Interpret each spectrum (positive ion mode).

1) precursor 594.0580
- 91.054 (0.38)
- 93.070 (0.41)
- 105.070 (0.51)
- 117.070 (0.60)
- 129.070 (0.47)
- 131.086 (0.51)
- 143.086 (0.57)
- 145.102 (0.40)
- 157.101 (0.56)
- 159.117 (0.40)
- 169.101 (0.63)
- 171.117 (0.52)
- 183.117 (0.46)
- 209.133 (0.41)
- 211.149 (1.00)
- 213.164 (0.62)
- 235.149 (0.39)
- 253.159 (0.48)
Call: Small ions: 171.117 C13H15+, 169.101 C13H13+, 159.117 C12H15+, 157.101 C12H13+, 145.102 C11H13+, 143.086 C11H11+, 131.086 C10H11+, 129.070 C10H9+, 117.070 C9H9+, 105.070 C8H9+, 93.070 C7H9+, 91.054 C7H7+. It comes off at 10.3 min.

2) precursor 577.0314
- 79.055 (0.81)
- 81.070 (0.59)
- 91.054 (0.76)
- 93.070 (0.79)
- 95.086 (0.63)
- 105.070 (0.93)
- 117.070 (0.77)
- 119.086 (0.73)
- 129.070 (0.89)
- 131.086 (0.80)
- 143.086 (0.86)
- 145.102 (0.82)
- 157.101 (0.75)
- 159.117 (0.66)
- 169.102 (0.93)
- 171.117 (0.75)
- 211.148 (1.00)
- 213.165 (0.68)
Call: Small ions: 171.117 C13H15+, 169.102 C13H13+, 159.117 C12H15+, 157.101 C12H13+, 145.102 C11H13+, 143.086 C11H11+, 131.086 C10H11+, 129.070 C10H9+, 119.086 C9H11+, 117.070 C9H9+, 105.070 C8H9+, 95.086 C7H11+, 93.070 C7H9+, 91.054 C7H7+, 81.070 C6H9+, 79.055 C6H7+. It comes off at 10.3 min.

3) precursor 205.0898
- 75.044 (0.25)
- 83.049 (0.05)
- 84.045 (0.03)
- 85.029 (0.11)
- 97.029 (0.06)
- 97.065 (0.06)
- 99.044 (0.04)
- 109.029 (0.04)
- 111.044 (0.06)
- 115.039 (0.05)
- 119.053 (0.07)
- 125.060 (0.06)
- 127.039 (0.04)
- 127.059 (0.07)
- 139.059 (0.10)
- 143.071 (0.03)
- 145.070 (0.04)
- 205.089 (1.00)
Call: Likely formula C8H15NO6 ([M+H-H2O]+, ion C8H14NO5+). The selected precursor is its M+1 isotope peak. It comes off at 0.7 min.

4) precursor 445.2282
- 75.044 (1.00) "C3H7O2+"
- 87.044 (0.14) "C4H7O2+"
- 89.060 (0.58) "C4H9O2+"
- 95.049 (0.18) "C6H7O+"
- 99.044 (0.26) "C5H7O2+"
- 111.044 (0.13) "C6H7O2+"
- 113.060 (0.17) "C6H9O2+"
- 117.055 (0.71) "C5H9O3+"
- 129.055 (0.38) "C6H9O3+"
- 131.071 (0.54) "C6H11O3+"
- 135.065 (0.26) "C5H11O4+"
- 145.086 (0.16) "C7H13O3+"
- 149.081 (0.18) "C6H13O4+"
- 159.065 (0.38) "C7H11O4+"
- 163.097 (0.26) "C7H15O4+"
- 173.081 (0.24) "C8H13O4+"
- 237.133 (0.15) "C10H21O6+"
- 410.108 (0.20)
Call: Likely formula C18H36O12 ([M+H]+, ion C18H37O12+). It comes off at 3.5 min.

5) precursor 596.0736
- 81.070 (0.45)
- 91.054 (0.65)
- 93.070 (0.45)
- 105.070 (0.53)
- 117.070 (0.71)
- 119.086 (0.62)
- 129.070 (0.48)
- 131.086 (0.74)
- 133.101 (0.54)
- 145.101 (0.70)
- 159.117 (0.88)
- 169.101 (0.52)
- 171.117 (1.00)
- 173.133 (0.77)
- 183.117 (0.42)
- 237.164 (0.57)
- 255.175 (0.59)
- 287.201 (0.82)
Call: Small ions: 173.133 C13H17+, 171.117 C13H15+, 169.101 C13H13+, 159.117 C12H15+, 145.101 C11H13+, 133.101 C10H13+, 131.086 C10H11+, 129.070 C10H9+, 119.086 C9H11+, 117.070 C9H9+, 105.070 C8H9+, 93.070 C7H9+, 91.054 C7H7+, 81.070 C6H9+. It comes off at 10.4 min.

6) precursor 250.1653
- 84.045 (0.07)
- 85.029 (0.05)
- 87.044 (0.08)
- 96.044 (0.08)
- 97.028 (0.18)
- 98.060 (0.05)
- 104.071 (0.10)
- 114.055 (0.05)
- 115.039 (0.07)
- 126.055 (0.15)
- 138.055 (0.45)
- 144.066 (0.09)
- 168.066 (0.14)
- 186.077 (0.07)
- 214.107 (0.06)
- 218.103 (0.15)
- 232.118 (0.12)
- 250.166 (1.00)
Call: Small ions: 104.071 C4H10NO2+, 87.044 C4H7O2+. It comes off at 0.9 min.

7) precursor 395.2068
- 173.096 (0.59)
- 211.112 (0.65) "C15H15O+"
- 215.107 (0.60) "C14H15O2+"
- 225.127 (0.55)
- 229.122 (0.72) "C15H17O2+"
- 243.138 (0.63) "C16H19O2+"
- 257.117 (0.86)
- 271.133 (0.83)
- 275.128 (0.58) "C16H19O4+"
- 285.113 (0.62)
- 285.149 (0.55) "C18H21O3+"
- 289.144 (0.62) "C17H21O4+"
- 299.128 (0.75) "C18H19O4+ loss of C3H12O3"
- 299.164 (0.67) "C19H23O3+ loss of C2H8O4"
- 317.139 (1.00) "C18H21O5+ loss of C3H10O2"
- 335.149 (0.56) "C18H23O6+ loss of C3H8O"
- 363.144 (0.77)
- 377.201 (0.58)
Call: Likely formula C21H30O7 ([M+H]+, ion C21H31O7+). It comes off at 7.4 min.

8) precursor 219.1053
- 75.044 (0.03) "C3H7O2+"
- 79.054 (0.10) "C6H7+"
- 95.049 (0.02) "C6H7O+"
- 97.065 (0.12) "C6H9O+"
- 111.044 (0.04) "C6H7O2+"
- 111.081 (0.05) "C7H11O+"
- 119.053 (0.08) "C5H11OS+"
- 127.058 (0.03) "C7H11S+ loss of C3H8O3"
- 139.059 (0.03) "C8H11S+ loss of C2H8O3"
- 139.076 (0.07) "C8H11O2+ loss of C2H8OS"
- 155.053 (0.03) "C8H11OS+ loss of C2H8O2"
- 160.112 (0.02)
- 171.102 (0.04) "C9H15O3+ loss of CH4S"
- 174.128 (0.02)
- 187.079 (0.07) "C9H15O2S+ loss of CH4O"
- 190.954 (0.02)
- 202.123 (0.05)
- 219.104 (1.00) "C10H19O3S+ precursor"
Call: Ion formula probably C10H19O3S+. It comes off at 1.3 min.

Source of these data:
Source given for the study: environmental samples
Instrument: Q Exactive
Preparation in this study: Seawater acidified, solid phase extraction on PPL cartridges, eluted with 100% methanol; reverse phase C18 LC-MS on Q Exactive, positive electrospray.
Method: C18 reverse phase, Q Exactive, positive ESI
Extract: solid phase extraction (PPL), methanol
Material: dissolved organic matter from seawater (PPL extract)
Dataset: Lab ETNP 2017 and 2018
Keywords: DOM, marine metabolomes
